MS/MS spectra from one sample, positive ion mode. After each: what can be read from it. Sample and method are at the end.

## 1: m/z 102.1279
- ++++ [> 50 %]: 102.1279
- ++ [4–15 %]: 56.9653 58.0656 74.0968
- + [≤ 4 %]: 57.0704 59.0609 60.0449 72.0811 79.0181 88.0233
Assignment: Ion C6H16N+, likely [M+H]+ of C6H15N; structure open. Elutes at 5.4 min.

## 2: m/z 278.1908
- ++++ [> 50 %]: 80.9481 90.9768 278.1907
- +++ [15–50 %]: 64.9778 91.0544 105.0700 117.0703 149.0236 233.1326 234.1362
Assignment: Ion formula C20H24N+; adduct and structure open. Much of the strong signal is not assigned to this ion. Elutes at 5.5 min.

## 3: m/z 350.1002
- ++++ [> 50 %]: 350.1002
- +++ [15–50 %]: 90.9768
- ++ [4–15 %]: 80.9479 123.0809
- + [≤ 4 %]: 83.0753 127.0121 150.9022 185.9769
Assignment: Ion formula C18H17NNaO5+; adduct and structure open. This ion alone may not settle the call. Elutes at 5.0 min.

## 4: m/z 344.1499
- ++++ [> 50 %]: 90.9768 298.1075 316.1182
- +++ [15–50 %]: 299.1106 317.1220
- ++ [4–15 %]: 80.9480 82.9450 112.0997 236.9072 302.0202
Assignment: Neutral losses: C2H4 to 316.1182, C2H6O to 298.1075. Elutes at 5.4 min.

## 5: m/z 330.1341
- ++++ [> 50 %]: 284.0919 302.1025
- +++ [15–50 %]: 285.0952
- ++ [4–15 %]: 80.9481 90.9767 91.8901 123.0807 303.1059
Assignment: Neutral losses: C2H4 to 302.1025, C2H6O to 284.0919. Tentative formulas, best first: C18H20NO5+ (score 0.77, explains 45%). The first would be C18H19NO5 as [M+H]+. Assuming C18H20NO5+: assigned ions: 302.1025 C16H16NO5+, 284.0919 C16H14NO4+, 123.0807 C8H11O+. Elutes at 4.8 min.

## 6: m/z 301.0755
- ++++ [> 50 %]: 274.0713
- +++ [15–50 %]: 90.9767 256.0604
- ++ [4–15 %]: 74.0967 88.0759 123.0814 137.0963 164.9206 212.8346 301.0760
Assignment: Ion formula probably C18H15NaOP+. This ion alone may not settle the call. Much of the strong signal is not assigned to this ion. Elutes at 5.2 min.

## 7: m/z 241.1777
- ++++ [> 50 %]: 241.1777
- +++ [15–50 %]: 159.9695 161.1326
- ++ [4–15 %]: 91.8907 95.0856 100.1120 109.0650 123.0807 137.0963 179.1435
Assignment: Ion formula probably C12H26NaO3+. Elutes at 4.4 min.

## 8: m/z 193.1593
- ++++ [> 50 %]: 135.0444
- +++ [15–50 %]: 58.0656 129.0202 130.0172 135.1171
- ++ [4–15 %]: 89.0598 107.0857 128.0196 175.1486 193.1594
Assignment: Ion formula C13H21O+; adduct and structure open. This scan alone may not settle the call. Much of the strong signal is not assigned to this ion. Elutes at 5.2 min.

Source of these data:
Acquired on: Q Exactive
This injection: run type: pooled QC
Data set: Nicotine Feeding Response Metabolomics
Tags: nicotine, untargetted metabolomics
